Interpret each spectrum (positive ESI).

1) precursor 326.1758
strong (>30%): 131.0492 [C9H7O+] 98.0604 [C5H8NO+] 150.0909 [C9H12NO+]
medium (5-30%): 165.1142 [C10H15NO+•] 135.0434 [C8H7O2+] 187.0750 [C12H11O2+] 326.1772 [C20H24NO3+ (precursor)] 161.0580 103.0531 [C8H7+] 157.0660 227.1100 255.1001 [C16H15O3+ loss of C4H9N] 183.0806 [C13H11O+] 188.0803 213.0900 [C14H13O2+] 129.0694 [C10H9+] 124.0756 [C7H10NO+] 140.1054
Assignment: Tentatively O=C(C=CC=CCCC=Cc1ccc2c(c1)OCO2)N1CCCC1 (C20H23NO3, [M+H]+). Likely class: Benzodioxoles. Eluted at 6.6 min.
Ranked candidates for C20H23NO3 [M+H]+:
O=C(C=CC=CCCC=Cc1ccc2c(c1)OCO2)N1CCCC1 (0.65)
none of these (0.35)

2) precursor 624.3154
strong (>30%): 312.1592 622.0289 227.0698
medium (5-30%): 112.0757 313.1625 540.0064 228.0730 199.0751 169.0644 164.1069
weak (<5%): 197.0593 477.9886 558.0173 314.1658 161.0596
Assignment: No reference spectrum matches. Formula: undetermined. Low-mass fragments fit 164.1069 C10H14NO+, 112.0757 C6H10NO+. Eluted at 6.6 min.

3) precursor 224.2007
strong (>30%): 224.2007 [C14H26NO+ (precursor)] 168.1380 [C10H18NO+ loss of C4H8]
medium (5-30%): 98.0599 [C5H8NO+] 81.0343 [C5H5O+] 151.1118 [C10H15O+ loss of C4H11N] 81.0702 [C6H9+] 95.0494 [C6H7O+] 109.1009 [C8H13+] 105.0697 [C8H9+] 154.1224 [C9H16NO+ loss of C5H10] 100.1126 [C6H14N+] 123.1176 [C9H15+] 109.0640 [C7H9O+] 150.1273 [C10H16N+ loss of C4H10O] 133.1004 126.0920 [C7H12NO+ loss of C7H14] 79.0556 112.0762 [C6H10NO+]
Assignment: Likely the lipid FA 10:2 amide of isobutylamine (C14H25NO, [M+H]+). Eluted at 6.8 min.

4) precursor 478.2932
strong (>30%): 258.2788 [C16H36NO+]
medium (5-30%): 337.2747 [C21H37O3+] 259.2834 258.2347
weak (<5%): 338.2755 184.0697 306.2750
Assignment: Likely the lipid LPE 18:2 (C23H44NO7P, [M+H]+). Eluted at 6.8 min.

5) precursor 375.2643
strong (>30%): 135.0437 [C8H7O2+] 330.2059 [C20H28NO3+ loss of C2H7N]
medium (5-30%): 229.1202 331.2108 136.0473 161.0590 [C10H9O2+]
weak (<5%): 208.1717 149.0623 98.0602 [C5H8NO+] 199.1126 131.0486 154.1242 72.0815 123.0442 159.0438
Assignment: Ion C22H35N2O3+, likely [M+H]+ of C22H34N2O3; structure open. Eluted at 7.0 min.

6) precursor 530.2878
strong (>30%): 387.2893 [C25H39O3+] 389.2705 388.2930
medium (5-30%): 103.0386 [C4H7O3+] 107.0858 [C8H11+] 133.0996 157.0493 [C7H9O4+] 119.0862 [C9H11+] 184.0723 [C5H15NO4P+] 203.1779 121.1014 [C9H13+] 95.0856 [C7H11+] 387.2318 390.2752 356.2944 [C24H38NO+] 131.0854 [C10H11+] 269.2239 145.0980
Assignment: Best ion formula, uncertain: C26H45NO8P+. Eluted at 7.0 min.

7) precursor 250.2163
strong (>30%): 250.2165 [C16H28NO+ (precursor)]
medium (5-30%): 98.0606 [C5H8NO+] 81.0337 [C5H5O+] 124.0750 [C7H10NO+] 150.0927 110.0956 [C7H12N+] 95.0841 222.2211 [C15H28N+ loss of CO] 138.0907 [C8H12NO+] 136.0754 [C8H10NO+]
weak (<5%): 179.1435 [C12H19O+ loss of C4H9N] 81.0703 [C6H9+] 95.0485 [C6H7O+] 152.1036 93.0691 [C7H9+] 139.0971 151.0968 165.1120
Assignment: Tentatively the lipid FA 12:2 amide of pyrrolidine (C16H27NO, [M+H]+). Eluted at 7.5 min.

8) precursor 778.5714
strong (>30%): 184.0731 [C5H15NO4P+]
medium (5-30%): 146.9823 387.2893 [C25H39O3+] 389.3023 723.4897 388.2912 721.4823 577.5180 [C37H69O4+] 599.5049 392.2923 591.5327 [C38H71O4+] 597.4950 637.5516
weak (<5%): 185.0760 307.2935 778.5777 [C45H81NO7P+ (precursor)] 86.0969 [C5H12N+] 592.5365
Assignment: Best ion formula, uncertain: C45H81NO7P+. Eluted at 8.9 min.

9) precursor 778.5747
strong (>30%): 184.0731 [C5H15NO4P+] 387.2893 [C25H39O3+]
medium (5-30%): 146.9812 389.3045 [C25H41O3+] 392.2934 388.2964 [C21H43NO3P+] 723.4950 591.5344 [C38H71O4+] 599.5041 [C39H67O4+] 185.0768
weak (<5%): 307.3056 597.4914 390.3071 721.4731 637.5569 [C43H73O3+] 719.4990 86.0972 722.4930
Assignment: Best ion formula, uncertain: C45H81NO7P+. Eluted at 9.0 min.

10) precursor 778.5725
strong (>30%): 184.0730 [C5H15NO4P+] 387.2886 [C25H39O3+]
medium (5-30%): 389.3036 [C25H41O3+] 146.9815 388.2936 639.5706 [C43H75O3+] 392.2932 723.4933 599.5016 [C39H67O4+] 390.3109 [C21H45NO3P+] 185.0775 307.2995 [C21H39O+] 597.4844 577.5180 [C37H69O4+]
weak (<5%): 361.2727 [C23H37O3+] 637.5549 339.2920 721.4686
Assignment: Best ion formula, uncertain: C45H81NO7P+. Eluted at 9.2 min.

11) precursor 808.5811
strong (>30%): 184.0733
medium (5-30%): 146.9817 808.5844 627.5348 625.5175 749.5090 751.5269 750.5120 603.5361 185.0764 628.5364 623.5007 207.9998 806.5696
weak (<5%): 604.5330 626.5215 747.4995 748.4855
Assignment: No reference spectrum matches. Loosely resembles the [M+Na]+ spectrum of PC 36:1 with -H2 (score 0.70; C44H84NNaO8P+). Formula: undetermined. Losses from the precursor: C3H9N to 749.5090. Eluted at 9.3 min.

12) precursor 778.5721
strong (>30%): 184.0730 [C5H15NO4P+] 387.2893 [C25H39O3+]
medium (5-30%): 389.3028 [C25H41O3+] 146.9822 388.2934 392.2924 778.5705 [C45H81NO7P+ (precursor)] 723.4937 185.0775
weak (<5%): 637.5544 [C43H73O3+] 591.5352 [C38H71O4+] 599.4986 639.5640 390.3092 393.2948 638.5576 577.5123 307.2975
Assignment: Best ion formula, uncertain: C45H81NO7P+. Eluted at 9.3 min.

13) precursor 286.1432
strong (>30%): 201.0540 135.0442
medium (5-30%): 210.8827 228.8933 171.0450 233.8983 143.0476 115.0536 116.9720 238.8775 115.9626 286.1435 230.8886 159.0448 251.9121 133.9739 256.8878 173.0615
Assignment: The ion is C17H20NO3+. A better scan would help confirm this. Eluted at 11.0 min.

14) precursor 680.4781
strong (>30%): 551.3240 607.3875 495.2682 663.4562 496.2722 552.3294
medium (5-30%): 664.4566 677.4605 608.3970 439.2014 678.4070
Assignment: Best ion formula, uncertain: C42H67NO4P+. A better scan would help confirm this. Eluted at 11.8 min.

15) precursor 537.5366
strong (>30%): 282.2789 [C18H36NO+]
medium (5-30%): 299.3045 [C18H39N2O+] 283.2817 281.2963 300.3090
weak (<5%): 537.5330 [C34H69N2O2+ (precursor)]
Assignment: [M+H]+ of C34H68N2O2; a weak lead is N-[2-(hexadecanoylamino)ethyl]hexadecanamide, CCCCCCCCCCCCCCCC(=O)NCCNC(=O)CCCCCCCCCCCCCCC or something close to it. Eluted at 12.0 min.
Ranked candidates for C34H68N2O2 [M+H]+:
N-[2-(hexadecanoylamino)ethyl]hexadecanamide, CCCCCCCCCCCCCCCC(=O)NCCNC(=O)CCCCCCCCCCCCCCC (0.68)
none of these (0.32)

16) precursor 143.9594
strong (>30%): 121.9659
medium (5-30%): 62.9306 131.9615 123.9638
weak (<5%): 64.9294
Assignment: Reads as inorganic or metal-containing ion. Eluted at 13.0 min.

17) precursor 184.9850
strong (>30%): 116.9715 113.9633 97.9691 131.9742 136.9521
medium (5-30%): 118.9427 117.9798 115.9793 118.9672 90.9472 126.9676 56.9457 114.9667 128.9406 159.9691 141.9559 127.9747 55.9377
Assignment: Reads as inorganic or metal-containing ion. Eluted at 13.3 min.

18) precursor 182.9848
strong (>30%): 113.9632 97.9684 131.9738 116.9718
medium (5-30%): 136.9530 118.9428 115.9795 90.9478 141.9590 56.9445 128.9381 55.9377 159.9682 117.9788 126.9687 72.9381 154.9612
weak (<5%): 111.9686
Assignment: Reads as inorganic or metal-containing ion. Eluted at 13.4 min.

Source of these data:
Source given for the study: food metagenome
Instrument: maXis
This injection: extract: ethanol; material: marinated chicken breast, foster farms; method: C18 RP-UHPLC, positive polarity, Bruker maXis Impact; treatment: raw
Data set: GFOP - Food - Plate5 meat
MassIVE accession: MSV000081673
